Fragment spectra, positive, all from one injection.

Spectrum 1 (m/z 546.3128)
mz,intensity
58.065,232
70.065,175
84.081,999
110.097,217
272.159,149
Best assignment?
Low-mass fragments fit 110.097 C7H12N+, 84.081 C5H10N+, 70.065 C4H8N+, 58.065 C3H8N+. RT 14.5 min. Collision energy 50.

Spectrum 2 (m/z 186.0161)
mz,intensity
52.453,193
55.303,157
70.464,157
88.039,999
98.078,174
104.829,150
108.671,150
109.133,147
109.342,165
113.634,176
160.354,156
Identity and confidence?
Likely formula C3H8NO6P ([M+H]+, ion C3H9NO6P+). Much of the strong signal is not assigned to this ion. RT 14.5 min. Collision energy 50.

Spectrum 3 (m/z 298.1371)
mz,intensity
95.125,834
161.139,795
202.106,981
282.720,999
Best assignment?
Best ion formula, uncertain: C11H21N3NaO5+. This scan alone may not settle the call. Much of the strong signal is not assigned to this ion. RT 14.6 min. Collision energy 50.

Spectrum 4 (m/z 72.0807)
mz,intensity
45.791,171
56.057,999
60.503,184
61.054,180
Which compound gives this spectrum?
Composition C4H10N+; not identified further. This scan alone may not settle the call. Much of the strong signal is not assigned to this ion. RT 14.5 min. Collision energy 50.

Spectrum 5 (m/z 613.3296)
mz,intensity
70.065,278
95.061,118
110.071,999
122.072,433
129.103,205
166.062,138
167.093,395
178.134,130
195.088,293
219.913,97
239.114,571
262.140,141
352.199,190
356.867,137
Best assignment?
Likely formula C26H44N8O9 ([M+H]+, ion C26H45N8O9+). Likely class: Polypeptides. Estimated probability 0.89. RT 14.6 min. Collision energy 50.
Peaks:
m/z 70.065 C4H8N+
m/z 95.061 C5H7N2+
m/z 110.071 C5H8N3+
m/z 122.072 C6H8N3+
m/z 129.103 C6H13N2O+
m/z 166.062 C7H8N3O2+
m/z 167.093 C7H11N4O+
m/z 178.134 C10H16N3+
m/z 195.088 C8H11N4O2+
m/z 239.114 C10H15N4O3+
m/z 352.199 C18H28N2O5+•

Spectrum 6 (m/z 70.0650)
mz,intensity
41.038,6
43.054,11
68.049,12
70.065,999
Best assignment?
Composition C4H8N+; not identified further. Possibly formed in the source. Estimated probability 0.99. RT 14.5 min. Collision energy 50.
Peaks:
m/z 41.038 C3H5+ loss of CH3N
m/z 43.054 C3H7+ loss of HCN
m/z 70.065 C4H8N+ (precursor)

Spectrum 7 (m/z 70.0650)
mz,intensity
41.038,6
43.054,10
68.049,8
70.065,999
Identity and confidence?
Composition C4H8N+; not identified further. Possibly formed in the source. Estimated probability 0.99. RT 14.6 min. Collision energy 50.
Peaks:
m/z 41.038 C3H5+ loss of CH3N
m/z 43.054 C3H7+ loss of HCN
m/z 70.065 C4H8N+ (precursor)

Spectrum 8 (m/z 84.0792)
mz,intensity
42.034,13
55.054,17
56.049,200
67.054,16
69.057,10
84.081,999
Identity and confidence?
Likely formula C5H9N ([M+H]+, ion C5H10N+). Estimated probability 0.87. RT 14.6 min. Collision energy 50.
Possible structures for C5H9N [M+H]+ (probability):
Pentanenitrile, CCCCC#N (11%)
2-ethyl-3-methyl-2H-azirine, CCC1N=C1C (5%)
2-Methylbutyronitrile, CCC(C)C#N (5%)
not listed (79%)
Peaks:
m/z 42.034 C2H4N+ loss of C3H6
m/z 55.054 C4H7+ loss of CH3N
m/z 56.049 C3H6N+ loss of C2H4
m/z 67.054 C5H7+ loss of NH3
m/z 84.081 C5H10N+ (precursor)

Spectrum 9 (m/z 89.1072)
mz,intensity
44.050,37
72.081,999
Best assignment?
[M+H]+ of C4H12N2; best candidate, uncertain: Putrescine, NCCCCN. Likely class: Organonitrogen compounds. Estimated probability 0.66. RT 14.5 min. Collision energy 50.
Possible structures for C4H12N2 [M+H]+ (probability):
Putrescine, NCCCCN (66%)
N-Ethylethylenediamine, CCNCCN (11%)
not listed (23%)
Peaks:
m/z 72.081 C4H10N+ loss of NH3

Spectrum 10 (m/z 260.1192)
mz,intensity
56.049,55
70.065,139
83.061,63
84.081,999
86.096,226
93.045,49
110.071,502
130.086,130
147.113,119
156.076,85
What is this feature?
Low-mass fragments fit 147.113 C6H15N2O2+, 110.071 C5H8N3+, 83.061 C4H7N2+, 70.065 C4H8N+, 56.049 C3H6N+. The spectrum may be mixed. RT 14.5 min. Collision energy 50.

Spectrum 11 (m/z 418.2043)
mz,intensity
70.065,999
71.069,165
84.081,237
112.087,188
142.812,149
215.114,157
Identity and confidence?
Low-mass fragments fit 112.087 C5H10N3+, 84.081 C5H10N+, 70.065 C4H8N+. RT 14.5 min. Collision energy 50.

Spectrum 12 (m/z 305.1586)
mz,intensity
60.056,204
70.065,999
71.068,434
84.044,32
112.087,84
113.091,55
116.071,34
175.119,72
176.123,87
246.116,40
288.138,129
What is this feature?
Low-mass fragments fit 112.087 C5H10N3+, 70.065 C4H8N+. The spectrum may be mixed. RT 14.6 min. Collision energy 50.

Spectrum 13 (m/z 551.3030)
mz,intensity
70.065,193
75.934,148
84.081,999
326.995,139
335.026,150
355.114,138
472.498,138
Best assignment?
Likely formula C11H21N3O5 ([2M+H]+, ion C22H43N6O10+). Likely class: Carboxylic acids and derivatives. Another ion of the same compound would help confirm this. Estimated probability 0.84. RT 14.6 min. Collision energy 50.
Peaks:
m/z 70.065 C4H8N+
m/z 84.081 C5H10N+

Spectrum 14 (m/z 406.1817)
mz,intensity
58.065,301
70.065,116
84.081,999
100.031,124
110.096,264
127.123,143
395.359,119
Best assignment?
Tentative formulas, best first: C16H28N3O9+ 0.88. The first would be C16H27N3O9 as [M+H]+. If C16H28N3O9+: peaks explained: 127.123 C7H15N2+, 110.096 C7H12N+, 84.081 C5H10N+, 70.065 C4H8N+, 58.065 C3H8N+. RT 14.5 min. Collision energy 50.

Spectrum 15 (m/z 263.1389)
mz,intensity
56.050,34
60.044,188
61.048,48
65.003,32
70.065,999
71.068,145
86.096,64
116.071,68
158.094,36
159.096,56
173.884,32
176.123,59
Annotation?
[M+H]+ of C14H18N2O3; probably Prolylyphenylalanine, O=C(O)C(Cc1ccccc1)NC(=O)C1CCCN1 or a near isomer. Likely class: Carboxylic acids and derivatives. Estimated probability 0.79. The spectrum may be mixed. RT 14.5 min. Collision energy 50.
Possible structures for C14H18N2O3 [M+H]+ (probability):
Prolylyphenylalanine, O=C(O)C(Cc1ccccc1)NC(=O)C1CCCN1 (34%)
not listed (66%)
Peaks:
m/z 60.044 C2H6NO+
m/z 70.065 C4H8N+
m/z 86.096 C5H12N+
m/z 116.071 C5H10NO2+

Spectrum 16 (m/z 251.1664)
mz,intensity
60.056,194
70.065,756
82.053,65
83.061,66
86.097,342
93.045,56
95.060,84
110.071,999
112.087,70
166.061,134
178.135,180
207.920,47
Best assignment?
No annotation. The spectrum may be mixed. RT 14.5 min. Collision energy 50.

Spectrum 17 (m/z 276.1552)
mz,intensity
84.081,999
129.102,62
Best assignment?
[M+H]+ of C11H21N3O5; a weak lead is lysylglutamic acid, NCCCCC(N)C(=O)NC(CCC(=O)O)C(=O)O or something close to it. Likely class: Carboxylic acids and derivatives. Estimated probability 0.54. RT 14.6 min. Collision energy 50.
Possible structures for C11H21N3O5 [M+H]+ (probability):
lysylglutamic acid, NCCCCC(N)C(=O)NC(CCC(=O)O)C(=O)O (54%)
gamma-Glutamyllysine, NCCCCC(NC(=O)CCC(N)C(=O)O)C(=O)O (3%)
not listed (43%)
Peaks:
m/z 84.081 C5H10N+
m/z 129.102 C6H13N2O+

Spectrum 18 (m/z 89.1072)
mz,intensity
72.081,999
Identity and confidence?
Likely formula C4H12N2 ([M+H]+, ion C4H13N2+). Likely class: Organonitrogen compounds. This scan alone may not settle the call. Estimated probability 0.78. RT 14.6 min. Collision energy 50.
Possible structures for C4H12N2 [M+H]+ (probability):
Putrescine, NCCCCN (33%)
N-Ethylethylenediamine, CCNCCN (4%)
1,1-Dimethylethylenediamine, CN(C)CCN (4%)
not listed (59%)
Peaks:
m/z 72.081 C4H10N+ loss of NH3

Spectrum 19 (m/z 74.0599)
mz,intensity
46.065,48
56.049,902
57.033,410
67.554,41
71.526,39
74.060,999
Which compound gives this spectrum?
Likely formula C3H7NO ([M+H]+, ion C3H8NO+). Estimated probability 0.89. RT 14.5 min. Collision energy 50.
Possible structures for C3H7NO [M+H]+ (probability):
Aminoacetone, CC(=O)CN (39%)
Propanamide, CCC(N)=O (9%)
2-aminoprop-2-en-1-ol, C=C(N)CO (3%)
not listed (49%)
Peaks:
m/z 46.065 C2H8N+ loss of CO
m/z 56.049 C3H6N+ loss of H2O
m/z 57.033 C3H5O+ loss of NH3
m/z 74.060 C3H8NO+ (precursor)

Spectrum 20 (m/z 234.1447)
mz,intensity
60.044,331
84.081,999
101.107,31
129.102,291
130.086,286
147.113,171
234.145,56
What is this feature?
[M+H]+ of C9H19N3O4; probably Seryl-lysine, NCCCCC(NC(=O)C(N)CO)C(=O)O or a near isomer. Likely class: Carboxylic acids and derivatives. Estimated probability 0.78. RT 14.6 min. Collision energy 50.
Possible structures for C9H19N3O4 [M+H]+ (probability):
Seryl-lysine, NCCCCC(NC(=O)C(N)CO)C(=O)O (78%)
not listed (22%)
Peaks:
m/z 60.044 C2H6NO+
m/z 84.081 C5H10N+
m/z 129.102 C6H13N2O+
m/z 130.086 C6H12NO2+
m/z 147.113 C6H15N2O2+ loss of C3H5NO2
m/z 234.145 C9H20N3O4+ (precursor)

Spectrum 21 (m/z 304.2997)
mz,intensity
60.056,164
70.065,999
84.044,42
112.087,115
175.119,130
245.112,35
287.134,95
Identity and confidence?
[M]+ of C21H38N; a weak lead is Benzododecinium, CCCCCCCCCCCC[N+](C)(C)Cc1ccccc1 or something close to it. Estimated probability 0.68. The spectrum may be mixed. RT 14.6 min. Collision energy 50.
Possible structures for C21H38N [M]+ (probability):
Benzododecinium, CCCCCCCCCCCC[N+](C)(C)Cc1ccccc1 (68%)
not listed (32%)
Peaks:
m/z 70.065 C4H8N+

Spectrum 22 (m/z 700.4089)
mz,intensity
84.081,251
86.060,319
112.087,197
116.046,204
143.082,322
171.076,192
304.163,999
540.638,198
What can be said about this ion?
Low-mass fragments fit 171.076 C7H11N2O3+, 86.060 C4H8NO+, 84.081 C5H10N+. RT 14.6 min. Collision energy 50.

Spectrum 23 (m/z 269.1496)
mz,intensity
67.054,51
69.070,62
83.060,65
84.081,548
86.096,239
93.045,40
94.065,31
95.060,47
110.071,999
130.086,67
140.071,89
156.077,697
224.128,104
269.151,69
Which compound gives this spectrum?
Best ion formula, uncertain: C13H21N2O4+. RT 14.6 min. Collision energy 50.

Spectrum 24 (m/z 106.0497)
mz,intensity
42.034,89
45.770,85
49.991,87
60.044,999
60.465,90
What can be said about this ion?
Likely formula C3H7NO3 ([M+H]+, ion C3H8NO3+). Likely class: Carboxylic acids and derivatives. Estimated probability 0.88. RT 14.5 min. Collision energy 50.
Possible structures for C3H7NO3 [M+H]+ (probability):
SERINE, NC(CO)C(=O)O (34%)
not listed (66%)
Peaks:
m/z 42.034 C2H4N+ loss of CH2O2 + H2O
m/z 60.044 C2H6NO+ loss of CH2O2

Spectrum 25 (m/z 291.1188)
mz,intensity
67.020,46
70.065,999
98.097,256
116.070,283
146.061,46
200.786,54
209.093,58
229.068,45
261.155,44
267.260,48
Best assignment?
Low-mass fragments fit 116.070 C5H10NO2+, 98.097 C6H12N+, 70.065 C4H8N+. Tentative formulas, best first: C11H19N2O7+ 0.16. RT 14.6 min. Collision energy 50.

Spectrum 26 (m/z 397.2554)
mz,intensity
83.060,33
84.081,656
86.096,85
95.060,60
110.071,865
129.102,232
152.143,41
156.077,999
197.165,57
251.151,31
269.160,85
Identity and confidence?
[M+H]+ of C18H32N6O4; a weak lead is CC(C)CC(NC(=O)C(Cc1cnc[nH]1)NC(=O)C(N)CCCCN)C(=O)O or something close to it. Likely class: Polypeptides. Estimated probability 0.53. RT 14.5 min. Collision energy 50.
Peaks:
m/z 84.081 C5H10N+
m/z 86.096 C5H12N+
m/z 95.060 C5H7N2+
m/z 110.071 C5H8N3+
m/z 129.102 C6H13N2O+
m/z 152.143 C10H18N+
m/z 156.077 C6H10N3O2+
m/z 197.165 C11H21N2O+
m/z 269.160 C12H21N4O3+

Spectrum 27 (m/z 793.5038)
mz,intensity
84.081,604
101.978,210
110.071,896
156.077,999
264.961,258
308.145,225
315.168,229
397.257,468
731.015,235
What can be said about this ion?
Best ion formula, uncertain: C36H65N12O8+. Likely class: Polypeptides. Estimated probability 0.87. RT 14.5 min. Collision energy 50.
Peaks:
m/z 84.081 C5H10N+
m/z 110.071 C5H8N3+
m/z 156.077 C6H10N3O2+
m/z 308.145 C11H22N3O7+
m/z 315.168 C14H19N8O+
m/z 397.257 C19H29N10+

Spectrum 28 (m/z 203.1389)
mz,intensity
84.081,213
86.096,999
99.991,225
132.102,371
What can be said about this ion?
Likely formula C9H18N2O3 ([M+H]+, ion C9H19N2O3+). Likely class: Carboxylic acids and derivatives. Estimated probability 0.86. RT 14.5 min. Collision energy 50.
Possible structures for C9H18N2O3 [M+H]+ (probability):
Ala-Ile, CCC(C)C(NC(=O)C(C)N)C(=O)O (30%)
Ala-Leu, CC(C)CC(NC(=O)C(C)N)C(=O)O (23%)
H-Beta-Ala-Leu-OH, CC(C)CC(NC(=O)CCN)C(=O)O (5%)
not listed (42%)
Peaks:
m/z 84.081 C5H10N+
m/z 86.096 C5H12N+
m/z 132.102 C6H14NO2+ loss of C3H5NO

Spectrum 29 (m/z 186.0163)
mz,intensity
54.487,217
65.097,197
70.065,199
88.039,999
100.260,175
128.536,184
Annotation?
Best ion formula, uncertain: C3H9NO6P+. Estimated probability 0.64. RT 14.6 min. Collision energy 50.
Possible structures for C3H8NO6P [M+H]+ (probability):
O-phosphoserine, NC(COP(=O)(O)O)C(=O)O (37%)
not listed (63%)
Peaks:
m/z 88.039 C3H6NO2+ loss of H3PO4

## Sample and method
Source: Escherichia coli
Mass spectrometer: Thermo Orbitrap Exploris 240
Time: 2 h
Dose: 4x MIC
Material: culture supernatant
Strain: clinical isolate
Project: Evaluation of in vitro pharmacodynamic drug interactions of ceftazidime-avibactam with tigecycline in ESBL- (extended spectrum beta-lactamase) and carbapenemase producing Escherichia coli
